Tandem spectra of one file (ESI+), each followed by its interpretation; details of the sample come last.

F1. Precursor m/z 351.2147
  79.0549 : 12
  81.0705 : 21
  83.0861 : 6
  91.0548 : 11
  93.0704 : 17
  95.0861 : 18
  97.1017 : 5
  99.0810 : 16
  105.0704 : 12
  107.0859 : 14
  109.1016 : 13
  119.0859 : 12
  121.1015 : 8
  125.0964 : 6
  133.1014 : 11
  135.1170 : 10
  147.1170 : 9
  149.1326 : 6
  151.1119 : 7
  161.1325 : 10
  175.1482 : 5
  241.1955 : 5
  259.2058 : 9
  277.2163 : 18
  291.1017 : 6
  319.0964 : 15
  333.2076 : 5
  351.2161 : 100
Ion formula probably C18H32NaO5+. Another ion of the same compound would help confirm this. (p = 0.81). tR 7.4 min.
Peak formulas, by exact mass: 79.0549 C6H7+; 81.0705 C6H9+; 83.0861 C6H11+; 91.0548 C7H7+; 93.0704 C7H9+; 95.0861 C7H11+; 97.1017 C7H13+; 99.0810 C6H11O+; 105.0704 C8H9+; 107.0859 C8H11+; 109.1016 C8H13+; 119.0859 C9H11+; 121.1015 C9H13+; 125.0964 C8H13O+; 133.1014 C10H13+; 135.1170 C10H15+; 147.1170 C11H15+; 149.1326 C11H17+; 151.1119 C10H15O+; 161.1325 C12H17+; 175.1482 C13H19+; 259.2058 C18H27O+ (H5NaO4 lost); 277.2163 C18H29O2+ (H3NaO3 lost); 351.2161 C18H32NaO5+ precursor

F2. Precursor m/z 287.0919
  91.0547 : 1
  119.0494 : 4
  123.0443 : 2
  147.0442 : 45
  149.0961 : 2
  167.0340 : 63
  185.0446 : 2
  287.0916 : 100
[M+H]+ of C16H14O5, probably Sakuranetin, COc1cc(O)c2c(c1)OC(c1ccc(O)cc1)CC2=O. Class: Flavonoids. (p = 0.74). tR 7.4 min.
Ranked candidates for C16H14O5 [M+H]+: Sakuranetin, COc1cc(O)c2c(c1)OC(c1ccc(O)cc1)CC2=O, p=74%; something else, p=26%
Peak formulas, by exact mass: 119.0494 C8H7O+; 147.0442 C9H7O2+; 167.0340 C8H7O4+; 287.0916 C16H15O5+ precursor

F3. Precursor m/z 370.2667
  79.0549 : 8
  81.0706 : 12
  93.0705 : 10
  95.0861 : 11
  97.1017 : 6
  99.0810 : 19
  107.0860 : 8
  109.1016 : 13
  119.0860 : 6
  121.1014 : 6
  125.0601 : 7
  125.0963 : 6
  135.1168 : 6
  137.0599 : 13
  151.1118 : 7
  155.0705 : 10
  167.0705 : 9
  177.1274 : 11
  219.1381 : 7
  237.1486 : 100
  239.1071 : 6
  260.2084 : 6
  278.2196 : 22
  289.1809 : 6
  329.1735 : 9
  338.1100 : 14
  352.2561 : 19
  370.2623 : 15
Precursor loses H2O to 352.2561. Low-mass fragments fit 155.0705 C8H11O3+, 151.1118 C10H15O+, 135.1168 C10H15+, 125.0963 C8H13O+, 125.0601 C7H9O2+, 121.1014 C9H13+, 119.0860 C9H11+, 109.1016 C8H13+, 107.0860 C8H11+, 99.0810 C6H11O+, 97.1017 C7H13+, 95.0861 C7H11+, 93.0705 C7H9+, 81.0706 C6H9+, 79.0549 C6H7+. Formula: undetermined. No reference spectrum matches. tR 7.6 min.

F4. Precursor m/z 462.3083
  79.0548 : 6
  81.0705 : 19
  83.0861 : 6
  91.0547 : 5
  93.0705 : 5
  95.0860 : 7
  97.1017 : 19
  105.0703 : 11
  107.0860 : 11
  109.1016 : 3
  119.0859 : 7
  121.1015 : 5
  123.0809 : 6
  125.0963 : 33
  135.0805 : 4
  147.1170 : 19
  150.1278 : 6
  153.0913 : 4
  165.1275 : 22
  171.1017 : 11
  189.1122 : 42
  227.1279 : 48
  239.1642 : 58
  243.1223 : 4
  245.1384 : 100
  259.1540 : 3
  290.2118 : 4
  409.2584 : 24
Ion formula probably C23H44NO8+. (p = 0.61). tR 7.5 min.
Peak formulas, by exact mass: 79.0548 C6H7+; 81.0705 C6H9+; 83.0861 C6H11+; 91.0547 C7H7+; 93.0705 C7H9+; 95.0860 C7H11+; 97.1017 C7H13+; 105.0703 C8H9+; 107.0860 C8H11+; 119.0859 C9H11+; 121.1015 C9H13+; 123.0809 C8H11O+; 125.0963 C8H13O+; 147.1170 C11H15+; 150.1278 C10H16N+; 153.0913 C9H13O2+; 165.1275 C11H17O+; 171.1017 C9H15O3+; 189.1122 C9H17O4+; 227.1279 C12H19O4+; 239.1642 C14H23O3+; 245.1384 C12H21O5+; 409.2584 C23H37O6+ (2 H2O + NH3 lost)

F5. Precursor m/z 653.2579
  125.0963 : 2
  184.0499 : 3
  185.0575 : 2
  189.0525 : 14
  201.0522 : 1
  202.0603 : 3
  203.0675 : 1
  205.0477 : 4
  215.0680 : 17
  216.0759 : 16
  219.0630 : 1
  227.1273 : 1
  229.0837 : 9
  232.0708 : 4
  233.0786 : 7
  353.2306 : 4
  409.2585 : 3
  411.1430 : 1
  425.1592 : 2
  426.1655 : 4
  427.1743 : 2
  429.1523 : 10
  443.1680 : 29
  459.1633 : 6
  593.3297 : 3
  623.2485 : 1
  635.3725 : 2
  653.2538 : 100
Low-mass fragments fit 125.0963 C8H13O+. Formula candidates: C33H42NaO12+, score 0.19. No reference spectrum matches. tR 7.5 min.

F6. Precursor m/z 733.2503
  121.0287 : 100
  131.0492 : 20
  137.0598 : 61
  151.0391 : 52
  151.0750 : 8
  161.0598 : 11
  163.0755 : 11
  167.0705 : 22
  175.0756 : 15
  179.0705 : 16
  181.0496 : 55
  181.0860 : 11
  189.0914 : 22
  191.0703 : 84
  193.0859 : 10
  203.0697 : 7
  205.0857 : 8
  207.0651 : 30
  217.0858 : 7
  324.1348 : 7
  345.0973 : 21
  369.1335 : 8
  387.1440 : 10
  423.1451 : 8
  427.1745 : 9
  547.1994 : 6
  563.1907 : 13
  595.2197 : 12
Formula candidates: C39H41O14+, score 0.57; C27H45N2O21+, score 0.32. The first would be C39H40O14 as [M+H]+. If C39H41O14+: assigned ions: 595.2197 C32H35O11+, 563.1907 C31H31O10+, 547.1994 C31H31O9+, 427.1745 C24H27O7+, 423.1451 C24H23O7+, 387.1440 C21H23O7+, 369.1335 C21H21O6+, 345.0973 C18H17O7+, 217.0858 C13H13O3+, 207.0651 C11H11O4+, 205.0857 C12H13O3+, 203.0697 C12H11O3+, 193.0859 C11H13O3+, 191.0703 C11H11O3+, 189.0914 C12H13O2+, 181.0860 C10H13O3+, 181.0496 C9H9O4+, 179.0705 C10H11O3+, 175.0756 C11H11O2+, 167.0705 C9H11O3+, 163.0755 C10H11O2+, 161.0598 C10H9O2+, 151.0750 C9H11O2+, 151.0391 C8H7O3+, 137.0598 C8H9O2+, 131.0492 C9H7O+, 121.0287 C7H5O2+. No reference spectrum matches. tR 7.5 min.

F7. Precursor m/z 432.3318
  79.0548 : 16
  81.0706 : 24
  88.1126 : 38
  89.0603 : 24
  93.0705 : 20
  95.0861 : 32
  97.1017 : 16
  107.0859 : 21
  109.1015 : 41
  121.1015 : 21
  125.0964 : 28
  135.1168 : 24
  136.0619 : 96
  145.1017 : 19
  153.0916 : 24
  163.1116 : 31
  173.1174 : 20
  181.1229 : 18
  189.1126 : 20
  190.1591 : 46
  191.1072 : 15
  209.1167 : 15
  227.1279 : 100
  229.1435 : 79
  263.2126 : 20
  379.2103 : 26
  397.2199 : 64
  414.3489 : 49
Low-mass fragments fit 173.1174 C9H17O3+, 153.0916 C9H13O2+, 145.1017 C11H13+, 136.0619 C5H6N5+, 135.1168 C10H15+, 125.0964 C8H13O+, 121.1015 C9H13+, 109.1015 C8H13+, 107.0859 C8H11+, 97.1017 C7H13+, 95.0861 C7H11+, 93.0705 C7H9+, 89.0603 C4H9O2+, 88.1126 C5H14N+, 81.0706 C6H9+, 79.0548 C6H7+. Formula: undetermined. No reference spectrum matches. tR 7.6 min.

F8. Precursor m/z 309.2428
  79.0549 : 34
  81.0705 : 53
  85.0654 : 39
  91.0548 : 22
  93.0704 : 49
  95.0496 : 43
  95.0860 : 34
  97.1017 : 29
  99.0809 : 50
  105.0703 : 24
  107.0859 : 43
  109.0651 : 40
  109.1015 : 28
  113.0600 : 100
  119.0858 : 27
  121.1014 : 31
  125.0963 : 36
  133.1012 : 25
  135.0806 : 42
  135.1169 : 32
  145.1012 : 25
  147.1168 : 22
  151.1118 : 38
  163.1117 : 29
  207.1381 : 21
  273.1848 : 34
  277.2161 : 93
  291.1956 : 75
The ion is C19H33O3+. Class: Fatty Acyls. This scan alone may not settle the call. (p = 0.95). tR 7.5 min.
Peak formulas, by exact mass: 79.0549 C6H7+; 81.0705 C6H9+; 85.0654 C5H9O+; 91.0548 C7H7+; 93.0704 C7H9+; 95.0496 C6H7O+; 95.0860 C7H11+; 97.1017 C7H13+; 99.0809 C6H11O+; 105.0703 C8H9+; 107.0859 C8H11+; 109.0651 C7H9O+; 109.1015 C8H13+; 113.0600 C6H9O2+; 119.0858 C9H11+; 121.1014 C9H13+; 125.0963 C8H13O+; 133.1012 C10H13+; 135.0806 C9H11O+; 135.1169 C10H15+; 145.1012 C11H13+; 147.1168 C11H15+; 151.1118 C10H15O+; 163.1117 C11H15O+; 207.1381 C13H19O2+; 277.2161 C18H29O2+ (CH4O lost)

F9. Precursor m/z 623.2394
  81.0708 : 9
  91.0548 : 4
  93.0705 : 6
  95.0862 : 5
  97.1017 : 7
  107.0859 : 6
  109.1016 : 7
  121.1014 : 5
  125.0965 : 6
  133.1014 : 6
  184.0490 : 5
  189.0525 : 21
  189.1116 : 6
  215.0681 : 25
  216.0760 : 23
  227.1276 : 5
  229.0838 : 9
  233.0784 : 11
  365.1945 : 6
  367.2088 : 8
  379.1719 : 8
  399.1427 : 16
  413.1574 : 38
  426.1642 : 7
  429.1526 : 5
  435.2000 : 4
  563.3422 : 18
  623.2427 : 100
Low-mass fragments fit 133.1014 C10H13+, 125.0965 C8H13O+, 121.1014 C9H13+, 109.1016 C8H13+, 107.0859 C8H11+, 97.1017 C7H13+, 95.0862 C7H11+, 93.0705 C7H9+, 91.0548 C7H7+. Formula: undetermined. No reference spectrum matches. tR 7.6 min.

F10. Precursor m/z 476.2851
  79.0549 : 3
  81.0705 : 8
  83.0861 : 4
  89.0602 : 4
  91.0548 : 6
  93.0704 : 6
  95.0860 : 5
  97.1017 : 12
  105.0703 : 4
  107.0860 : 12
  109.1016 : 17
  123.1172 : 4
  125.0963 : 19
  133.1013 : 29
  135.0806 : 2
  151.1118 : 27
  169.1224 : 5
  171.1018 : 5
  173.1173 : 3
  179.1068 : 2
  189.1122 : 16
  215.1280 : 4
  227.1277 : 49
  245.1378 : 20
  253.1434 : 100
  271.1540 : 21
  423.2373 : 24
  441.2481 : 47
Precursor loses H2O + NH3 to 441.2481. Formula candidates: C23H42NO9+, score 0.75. The first would be C23H38O9 as [M+NH4]+. If C23H42NO9+: fragments: 441.2481 C23H37O8+, 423.2373 C23H35O7+, 271.1540 C14H23O5+, 253.1434 C14H21O4+, 227.1277 C12H19O4+, 215.1280 C11H19O4+, 189.1122 C9H17O4+, 171.1018 C9H15O3+, 169.1224 C10H17O2+, 151.1118 C10H15O+, 133.1013 C10H13+, 125.0963 C8H13O+, 123.1172 C9H15+, 109.1016 C8H13+, 107.0860 C8H11+, 105.0703 C8H9+, 97.1017 C7H13+, 95.0860 C7H11+, 93.0704 C7H9+, 91.0548 C7H7+, 83.0861 C6H11+, 81.0705 C6H9+. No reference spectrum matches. tR 7.6 min.

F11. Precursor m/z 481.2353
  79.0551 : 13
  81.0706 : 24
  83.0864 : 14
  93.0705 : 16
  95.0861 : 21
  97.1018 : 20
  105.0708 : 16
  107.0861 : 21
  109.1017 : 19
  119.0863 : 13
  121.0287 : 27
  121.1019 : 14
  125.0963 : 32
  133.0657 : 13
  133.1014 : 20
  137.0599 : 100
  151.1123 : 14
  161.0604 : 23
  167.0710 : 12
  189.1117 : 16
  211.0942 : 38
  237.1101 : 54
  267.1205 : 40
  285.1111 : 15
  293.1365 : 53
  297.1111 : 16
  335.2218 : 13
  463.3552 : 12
Low-mass fragments fit 167.0710 C9H11O3+, 151.1123 C10H15O+, 133.1014 C10H13+, 125.0963 C8H13O+, 121.1019 C9H13+, 119.0863 C9H11+, 109.1017 C8H13+, 107.0861 C8H11+, 97.1018 C7H13+, 95.0861 C7H11+, 93.0705 C7H9+, 81.0706 C6H9+. Formula: undetermined. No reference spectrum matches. tR 7.4 min.

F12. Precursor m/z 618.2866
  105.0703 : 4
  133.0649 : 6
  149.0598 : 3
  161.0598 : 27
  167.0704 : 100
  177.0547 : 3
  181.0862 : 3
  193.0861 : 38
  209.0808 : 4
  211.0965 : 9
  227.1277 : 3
Formula candidates: C39H40NO6+, score 0.18. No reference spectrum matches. tR 7.6 min.

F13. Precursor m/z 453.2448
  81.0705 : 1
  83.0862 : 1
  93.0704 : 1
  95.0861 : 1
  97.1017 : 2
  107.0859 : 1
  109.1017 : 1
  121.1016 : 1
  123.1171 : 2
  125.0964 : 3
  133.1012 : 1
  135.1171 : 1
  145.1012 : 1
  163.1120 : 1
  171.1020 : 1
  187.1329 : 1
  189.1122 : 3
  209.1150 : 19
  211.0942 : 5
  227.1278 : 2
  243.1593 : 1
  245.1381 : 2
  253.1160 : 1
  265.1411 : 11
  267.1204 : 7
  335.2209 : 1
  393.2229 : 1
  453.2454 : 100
Ion formula probably C22H38NaO8+. tR 7.4 min.
Peak formulas, by exact mass: 81.0705 C6H9+; 93.0704 C7H9+; 95.0861 C7H11+; 97.1017 C7H13+; 107.0859 C8H11+; 109.1017 C8H13+; 123.1171 C9H15+; 125.0964 C8H13O+; 133.1012 C10H13+; 135.1171 C10H15+; 163.1120 C11H15O+; 187.1329 C10H19O3+; 189.1122 C9H17O4+; 209.1150 C10H18NaO3+; 211.0942 C9H16NaO4+; 227.1278 C12H19O4+; 243.1593 C13H23O4+; 245.1381 C12H21O5+; 265.1411 C13H22NaO4+; 267.1204 C12H20NaO5+; 453.2454 C22H38NaO8+ precursor

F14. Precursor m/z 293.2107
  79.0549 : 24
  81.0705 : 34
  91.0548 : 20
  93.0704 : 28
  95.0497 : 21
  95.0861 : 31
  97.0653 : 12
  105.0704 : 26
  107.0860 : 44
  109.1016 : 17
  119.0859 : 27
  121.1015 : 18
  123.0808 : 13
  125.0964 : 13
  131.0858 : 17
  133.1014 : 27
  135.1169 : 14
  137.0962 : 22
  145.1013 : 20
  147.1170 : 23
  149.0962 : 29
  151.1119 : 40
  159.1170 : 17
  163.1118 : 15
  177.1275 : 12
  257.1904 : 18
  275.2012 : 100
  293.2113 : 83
Tentatively the lipid FA 18:4;O (C18H28O3, [M+H]+). (p = 0.59). tR 7.5 min.
Peak formulas, by exact mass: 79.0549 C6H7+; 81.0705 C6H9+; 91.0548 C7H7+; 93.0704 C7H9+; 95.0497 C6H7O+; 95.0861 C7H11+; 97.0653 C6H9O+; 105.0704 C8H9+; 107.0860 C8H11+; 109.1016 C8H13+; 119.0859 C9H11+; 121.1015 C9H13+; 123.0808 C8H11O+; 125.0964 C8H13O+; 131.0858 C10H11+; 133.1014 C10H13+; 135.1169 C10H15+; 137.0962 C9H13O+; 145.1013 C11H13+; 147.1170 C11H15+; 149.0962 C10H13O+; 151.1119 C10H15O+; 159.1170 C12H15+; 163.1118 C11H15O+; 177.1275 C12H17O+; 257.1904 C18H25O+ (2 H2O lost); 275.2012 C18H27O2+ (H2O lost); 293.2113 C18H29O3+ precursor

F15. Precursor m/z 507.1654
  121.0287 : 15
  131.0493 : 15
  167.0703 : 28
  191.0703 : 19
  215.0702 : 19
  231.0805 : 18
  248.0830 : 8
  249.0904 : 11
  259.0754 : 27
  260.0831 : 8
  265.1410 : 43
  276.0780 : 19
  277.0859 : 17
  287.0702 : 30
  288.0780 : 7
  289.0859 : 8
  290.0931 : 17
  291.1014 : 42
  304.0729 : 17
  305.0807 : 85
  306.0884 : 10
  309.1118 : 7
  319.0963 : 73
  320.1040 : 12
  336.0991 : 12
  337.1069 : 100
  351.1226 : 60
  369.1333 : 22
C28H27O9+; most likely C28H26O9 as [M+H]+. No structure assigned. (p = 0.87). tR 7.4 min.
Ranked candidates for C28H26O9 [M+H]+: COc1cc(C2Oc3c(OC)cc(C=CC=O)cc3C2COC(=O)c2ccc(O)cc2)cc(OC)c1O (in silico), p=21%; something else, p=79%
Peak formulas, by exact mass: 121.0287 C7H5O2+; 131.0493 C9H7O+; 167.0703 C9H11O3+; 191.0703 C11H11O3+; 215.0702 C13H11O3+; 231.0805 C17H11O+; 259.0754 C18H11O2+; 276.0780 C18H12O3+•; 277.0859 C18H13O3+; 287.0702 C19H11O3+; 289.0859 C19H13O3+; 291.1014 C19H15O3+; 304.0729 C19H12O4+•; 305.0807 C19H13O4+; 306.0884 C19H14O4+•; 309.1118 C19H17O4+; 319.0963 C20H15O4+; 320.1040 C20H16O4+•; 336.0991 C20H16O5+•; 337.1069 C20H17O5+; 351.1226 C21H19O5+; 369.1333 C21H21O6+

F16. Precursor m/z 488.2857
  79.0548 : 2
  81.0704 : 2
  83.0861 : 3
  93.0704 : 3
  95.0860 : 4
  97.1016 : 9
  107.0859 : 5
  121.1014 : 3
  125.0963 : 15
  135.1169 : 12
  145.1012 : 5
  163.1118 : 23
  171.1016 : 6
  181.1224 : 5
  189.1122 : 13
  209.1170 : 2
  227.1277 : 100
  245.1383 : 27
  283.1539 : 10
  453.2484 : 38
Precursor loses H2O + NH3 to 453.2484. Formula candidates: C24H42NO9+, score 0.84. The first would be C24H38O9 as [M+NH4]+. If C24H42NO9+: peaks explained: 453.2484 C24H37O8+, 283.1539 C15H23O5+, 245.1383 C12H21O5+, 227.1277 C12H19O4+, 189.1122 C9H17O4+, 181.1224 C11H17O2+, 171.1016 C9H15O3+, 163.1118 C11H15O+, 145.1012 C11H13+, 135.1169 C10H15+, 125.0963 C8H13O+, 107.0859 C8H11+, 97.1016 C7H13+. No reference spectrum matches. tR 7.6 min.

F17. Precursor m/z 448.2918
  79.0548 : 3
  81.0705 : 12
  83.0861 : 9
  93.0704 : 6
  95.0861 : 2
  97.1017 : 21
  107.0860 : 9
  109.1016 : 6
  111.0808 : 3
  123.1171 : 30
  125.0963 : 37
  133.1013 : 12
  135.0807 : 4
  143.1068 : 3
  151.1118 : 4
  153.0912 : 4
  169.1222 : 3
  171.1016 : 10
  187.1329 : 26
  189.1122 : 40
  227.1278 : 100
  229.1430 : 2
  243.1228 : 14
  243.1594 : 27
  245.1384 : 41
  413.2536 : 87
Ion formula probably C22H42NO8+. tR 7.5 min.
Peak formulas, by exact mass: 81.0705 C6H9+; 83.0861 C6H11+; 93.0704 C7H9+; 97.1017 C7H13+; 107.0860 C8H11+; 109.1016 C8H13+; 123.1171 C9H15+; 125.0963 C8H13O+; 133.1013 C10H13+; 151.1118 C10H15O+; 153.0912 C9H13O2+; 171.1016 C9H15O3+; 187.1329 C10H19O3+; 189.1122 C9H17O4+; 227.1278 C12H19O4+; 243.1228 C12H19O5+; 243.1594 C13H23O4+; 245.1384 C12H21O5+; 413.2536 C22H37O7+ (H2O + NH3 lost)

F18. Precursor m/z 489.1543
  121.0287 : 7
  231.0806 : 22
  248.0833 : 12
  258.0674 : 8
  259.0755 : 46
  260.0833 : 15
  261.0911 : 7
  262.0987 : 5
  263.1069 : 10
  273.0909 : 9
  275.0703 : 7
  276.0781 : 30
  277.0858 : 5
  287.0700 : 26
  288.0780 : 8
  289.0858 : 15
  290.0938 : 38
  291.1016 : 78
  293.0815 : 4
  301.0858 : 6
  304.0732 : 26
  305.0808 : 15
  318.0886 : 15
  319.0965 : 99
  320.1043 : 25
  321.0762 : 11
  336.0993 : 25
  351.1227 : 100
C28H25O8+; most likely C28H24O8 as [M+H]+. No structure assigned. (p = 0.77). tR 7.4 min.
Peak formulas, by exact mass: 121.0287 C7H5O2+; 231.0806 C17H11O+; 248.0833 C17H12O2+•; 259.0755 C18H11O2+; 260.0833 C18H12O2+•; 261.0911 C18H13O2+; 263.1069 C18H15O2+; 273.0909 C19H13O2+; 275.0703 C18H11O3+; 276.0781 C18H12O3+•; 277.0858 C18H13O3+; 287.0700 C19H11O3+; 289.0858 C19H13O3+; 290.0938 C19H14O3+•; 291.1016 C19H15O3+; 293.0815 C18H13O4+; 301.0858 C20H13O3+; 304.0732 C19H12O4+•; 305.0808 C19H13O4+; 318.0886 C20H14O4+•; 319.0965 C20H15O4+; 320.1043 C20H16O4+•; 321.0762 C19H13O5+; 336.0993 C20H16O5+•; 351.1227 C21H19O5+

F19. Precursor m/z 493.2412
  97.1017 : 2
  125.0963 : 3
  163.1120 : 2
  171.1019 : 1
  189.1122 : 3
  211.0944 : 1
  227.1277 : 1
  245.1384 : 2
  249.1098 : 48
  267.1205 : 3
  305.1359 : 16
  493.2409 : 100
C24H38NaO9+; most likely C24H38O9 as [M+Na]+. No structure assigned. (p = 0.72). tR 7.4 min.
Peak formulas, by exact mass: 97.1017 C7H13+; 125.0963 C8H13O+; 189.1122 C9H17O4+; 245.1384 C12H21O5+; 249.1098 C12H18NaO4+; 267.1205 C12H20NaO5+; 305.1359 C15H22NaO5+; 493.2409 C24H38NaO9+ precursor

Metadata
Organism or sample type: Mus musculus
Acquired on: Q Exactive
Study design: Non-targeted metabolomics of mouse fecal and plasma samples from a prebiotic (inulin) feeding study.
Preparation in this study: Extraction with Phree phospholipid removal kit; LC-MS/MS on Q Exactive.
Treatment: inulin prebiotic
Extract: Phree phospholipid removal kit
Study: Plasma and Fecal Samples
